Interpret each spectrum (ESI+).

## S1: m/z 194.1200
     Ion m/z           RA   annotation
     89.0602          726
    107.0495           29 C7H7O+ (loss of C4H9NO)
    107.0706           38
    109.9588           33
    124.9996           86
    133.0860          195
    135.0441          518 C8H7O2+ (loss of C3H9N)
    136.0478           33
    145.0285           66
    149.9613           33
    150.0550           82 C8H8NO2+ (loss of C3H8)
    151.0968           37
    158.9967           38
    166.0498           43
    172.9531           40
    177.0543          106
    178.0495          113
    186.9913           50
    188.9246           51
    194.1176         1000 C11H16NO2+ precursor
Result: Ion C11H16NO2+, likely [M+H]+ of C11H15NO2; structure open. Confidence 0.86. RT 0.6 min.

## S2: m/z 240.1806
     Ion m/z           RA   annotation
     89.0602          500    C4H9O2+
    107.0706           65 C4H11O3+ (*OCCOCCO)
    133.0859          307
    151.0965           58 C6H15O4+ (*OCCOCCOCCO)
    170.9739           43
    177.1117           76 C8H17O4+ (loss of C2H9NO)
    195.1227         1000 C8H19O5+ (loss of C2H7N)
    196.0603           74
    196.1259          102
    224.0553          102
Result: [M+NH4]+ of C10H22O5, probably 3,6,9,12-Tetraoxatetradecan-1-ol, CCOCCOCCOCCOCCO. Likely class: Organooxygen compounds. Confidence 0.72. RT 0.6 min.
Candidates for C10H22O5 [M+NH4]+, with the chance of each: 0.72 3,6,9,12-Tetraoxatetradecan-1-ol, CCOCCOCCOCCOCCO; 0.28 not listed

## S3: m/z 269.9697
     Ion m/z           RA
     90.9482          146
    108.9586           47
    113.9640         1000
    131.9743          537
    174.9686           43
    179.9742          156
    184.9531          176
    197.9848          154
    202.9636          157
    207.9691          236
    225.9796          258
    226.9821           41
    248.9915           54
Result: Likely inorganic or metal-containing ion. Confidence 0.80. RT 0.6 min.

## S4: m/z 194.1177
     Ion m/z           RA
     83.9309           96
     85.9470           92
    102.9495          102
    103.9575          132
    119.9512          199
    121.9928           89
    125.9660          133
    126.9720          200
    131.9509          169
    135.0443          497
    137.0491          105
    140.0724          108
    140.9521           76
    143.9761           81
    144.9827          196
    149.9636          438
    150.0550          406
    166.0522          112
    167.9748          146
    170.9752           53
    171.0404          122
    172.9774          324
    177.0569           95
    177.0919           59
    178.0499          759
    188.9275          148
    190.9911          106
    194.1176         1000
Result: Ion formula C11H16NO2+; adduct and structure open. This scan alone may not settle the call. Some main peaks are unassigned, so the spectrum may be mixed. RT 0.2 min.

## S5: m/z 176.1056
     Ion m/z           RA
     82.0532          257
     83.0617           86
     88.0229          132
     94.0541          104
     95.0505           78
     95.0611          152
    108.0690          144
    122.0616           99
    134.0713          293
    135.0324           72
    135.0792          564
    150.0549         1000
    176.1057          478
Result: By mass alone: 134.0713 C7H8N3+. RT 0.3 min.

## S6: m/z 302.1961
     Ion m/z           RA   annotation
     85.0661           38
    102.0918          185   C5H12NO+
    123.1174           78     C9H15+
    145.0515          144
    162.0784          246
    202.1073          734  C9H16NO4+
    203.1140           89
    302.1959         1000 C15H28NO5+ precursor
Result: Ion C15H28NO5+, likely [M+H]+ of C15H27NO5; structure open. This scan alone may not settle the call. Confidence 0.78. RT 0.6 min.
Candidates for C15H27NO5 [M+H]+, with the chance of each: 0.42 CC1(C)CC(O)CC(C)(C)N1CCOC(=O)CCC(=O)O; 0.58 not listed

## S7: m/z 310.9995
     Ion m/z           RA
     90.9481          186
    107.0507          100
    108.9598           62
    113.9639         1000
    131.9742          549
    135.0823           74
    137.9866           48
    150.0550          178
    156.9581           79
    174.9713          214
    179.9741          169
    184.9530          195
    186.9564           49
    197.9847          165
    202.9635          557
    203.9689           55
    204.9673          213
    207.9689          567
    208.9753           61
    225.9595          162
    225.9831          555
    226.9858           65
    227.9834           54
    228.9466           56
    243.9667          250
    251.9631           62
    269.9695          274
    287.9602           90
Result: Likely inorganic or metal-containing ion. Confidence 0.80. RT 0.6 min.

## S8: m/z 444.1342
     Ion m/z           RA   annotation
     85.0300          185
     97.0301          411
     99.0457          206
    101.0250           89
    109.0302          751
    112.1176           45
    127.0409         1000
    128.0438           50
    145.0519          176
    155.0359          180
    163.0415          240
    173.0471          438 C10H7NO2+•
    190.2056           42
    191.0573           96
    196.0666           46
    200.9798           56
    208.0640           60
    208.0836           44
    212.9559           54
    219.0531           89
    432.0105           46
Result: Best ion formula, uncertain: C15H26NO14+. This scan alone may not settle the call. Confidence 0.81. RT 0.6 min.

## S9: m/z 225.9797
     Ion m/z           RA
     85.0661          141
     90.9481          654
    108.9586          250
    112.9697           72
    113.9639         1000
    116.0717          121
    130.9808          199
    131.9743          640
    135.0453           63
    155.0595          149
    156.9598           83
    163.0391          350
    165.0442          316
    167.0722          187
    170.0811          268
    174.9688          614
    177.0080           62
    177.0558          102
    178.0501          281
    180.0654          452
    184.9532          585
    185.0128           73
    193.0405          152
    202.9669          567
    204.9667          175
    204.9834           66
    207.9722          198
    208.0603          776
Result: Likely inorganic or metal-containing ion. Confidence 0.80. RT 0.6 min.

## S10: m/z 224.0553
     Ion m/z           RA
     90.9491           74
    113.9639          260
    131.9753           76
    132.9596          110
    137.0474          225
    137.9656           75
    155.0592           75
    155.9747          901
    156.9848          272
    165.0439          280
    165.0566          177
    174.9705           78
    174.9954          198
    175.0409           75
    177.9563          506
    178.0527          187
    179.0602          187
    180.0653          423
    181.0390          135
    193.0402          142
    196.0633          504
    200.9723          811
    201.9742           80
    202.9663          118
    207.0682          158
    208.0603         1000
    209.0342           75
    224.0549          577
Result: Best ion formula, uncertain: C10H10NO5+. This scan alone may not settle the call. Some main peaks are unassigned, so the spectrum may be mixed. RT 0.6 min.

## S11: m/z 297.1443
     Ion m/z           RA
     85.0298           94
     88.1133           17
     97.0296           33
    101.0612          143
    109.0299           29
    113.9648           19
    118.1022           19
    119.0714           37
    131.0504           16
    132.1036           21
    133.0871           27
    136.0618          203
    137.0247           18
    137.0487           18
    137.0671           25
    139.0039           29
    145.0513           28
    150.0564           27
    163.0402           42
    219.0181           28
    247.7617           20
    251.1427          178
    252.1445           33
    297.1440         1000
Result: Best ion formula, uncertain: C14H21N2O5+. This scan alone may not settle the call. RT 0.6 min.

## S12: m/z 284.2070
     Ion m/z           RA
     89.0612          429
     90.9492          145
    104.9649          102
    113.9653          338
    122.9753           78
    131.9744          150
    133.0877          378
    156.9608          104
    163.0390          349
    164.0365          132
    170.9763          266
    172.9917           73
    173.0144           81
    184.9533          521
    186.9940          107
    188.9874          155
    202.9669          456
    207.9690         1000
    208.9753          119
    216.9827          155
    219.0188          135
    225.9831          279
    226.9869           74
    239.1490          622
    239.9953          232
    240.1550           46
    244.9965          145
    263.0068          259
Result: Ion C12H30NO6+, likely [M+NH4]+ of C12H26O6; structure open. Some main peaks are unassigned, so the spectrum may be mixed. RT 0.6 min.

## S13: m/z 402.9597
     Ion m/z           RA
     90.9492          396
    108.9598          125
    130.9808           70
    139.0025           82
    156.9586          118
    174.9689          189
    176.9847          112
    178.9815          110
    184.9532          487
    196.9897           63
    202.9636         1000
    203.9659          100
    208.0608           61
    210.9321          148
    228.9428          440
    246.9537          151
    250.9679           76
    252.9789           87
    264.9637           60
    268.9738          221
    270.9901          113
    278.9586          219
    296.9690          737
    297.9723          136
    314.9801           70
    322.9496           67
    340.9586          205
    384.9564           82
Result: Likely inorganic or metal-containing ion. Confidence 0.80. RT 0.6 min.

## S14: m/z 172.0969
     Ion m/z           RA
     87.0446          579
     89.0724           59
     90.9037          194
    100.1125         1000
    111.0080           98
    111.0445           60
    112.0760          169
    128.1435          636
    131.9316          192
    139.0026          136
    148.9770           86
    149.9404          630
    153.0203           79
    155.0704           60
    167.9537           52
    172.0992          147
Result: Ion formula C8H14NO3+; adduct and structure open. This scan alone may not settle the call. RT 0.5 min.

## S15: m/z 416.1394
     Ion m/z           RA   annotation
     81.0349          222
     85.0289          224    C4H5O2+
     90.9492          221
     97.0288          469    C5H5O2+
     99.0455          238
    104.9639          191
    109.0287          747    C6H5O2+
    127.0390         1000    C6H7O3+
    144.9599          117
    145.0496          229    C6H9O4+
    155.0363          128
    170.9765          216    C2H3O9+
    172.9896          347
    173.0470          646 C10H7NO2+•
    174.9711          105
    184.9536          197
    188.9871          155
    191.0025          106
    191.0578          509 C10H9NO3+•
    202.9638          417
    208.0840          129
    216.9792          590
    228.9426          176
    234.9925          107
    242.9623          153   C4H3O12+
    278.9633          134
    296.9688          229
    310.9845          277
Result: Best ion formula, uncertain: C14H26NO13+. This ion alone may not settle the call. Confidence 0.66. RT 0.6 min.

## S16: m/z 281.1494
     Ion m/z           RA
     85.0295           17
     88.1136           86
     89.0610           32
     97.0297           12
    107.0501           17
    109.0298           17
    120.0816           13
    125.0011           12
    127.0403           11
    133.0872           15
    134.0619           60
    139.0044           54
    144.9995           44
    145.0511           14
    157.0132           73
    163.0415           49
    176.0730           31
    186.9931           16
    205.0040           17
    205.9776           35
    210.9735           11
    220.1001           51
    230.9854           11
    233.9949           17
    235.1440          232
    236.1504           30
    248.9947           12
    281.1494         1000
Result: Best ion formula, uncertain: C14H21N2O4+. This scan alone may not settle the call. RT 0.6 min.

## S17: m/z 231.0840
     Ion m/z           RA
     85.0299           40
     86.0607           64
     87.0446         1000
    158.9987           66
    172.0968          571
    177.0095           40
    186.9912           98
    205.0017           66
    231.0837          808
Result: By mass alone: 87.0446 C4H7O2+, 86.0607 C4H8NO+. RT 0.7 min.

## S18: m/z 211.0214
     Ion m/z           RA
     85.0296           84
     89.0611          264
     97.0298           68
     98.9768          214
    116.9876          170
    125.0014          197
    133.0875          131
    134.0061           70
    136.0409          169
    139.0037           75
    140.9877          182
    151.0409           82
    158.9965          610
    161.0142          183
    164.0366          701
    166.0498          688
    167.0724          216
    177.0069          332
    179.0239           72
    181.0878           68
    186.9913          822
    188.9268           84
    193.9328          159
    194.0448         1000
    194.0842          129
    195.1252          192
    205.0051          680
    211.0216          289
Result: Ion formula C7H8NaO6+; adduct and structure open. This ion alone may not settle the call. Some main peaks are unassigned, so the spectrum may be mixed. RT 0.6 min.

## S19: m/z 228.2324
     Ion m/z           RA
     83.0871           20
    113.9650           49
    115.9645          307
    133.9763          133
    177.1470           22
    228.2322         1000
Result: Best ion formula, uncertain: C14H30NO+. This scan alone may not settle the call. RT 0.1 min.

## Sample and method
Sample origin: Zea mays
MS platform: Q-Exactive
Study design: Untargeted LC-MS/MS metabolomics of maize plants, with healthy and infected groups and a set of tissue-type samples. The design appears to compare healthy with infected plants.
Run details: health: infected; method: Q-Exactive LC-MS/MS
Study: 3D-Maize I
Keywords: Maize, Metabolomics, LC-MS/MS
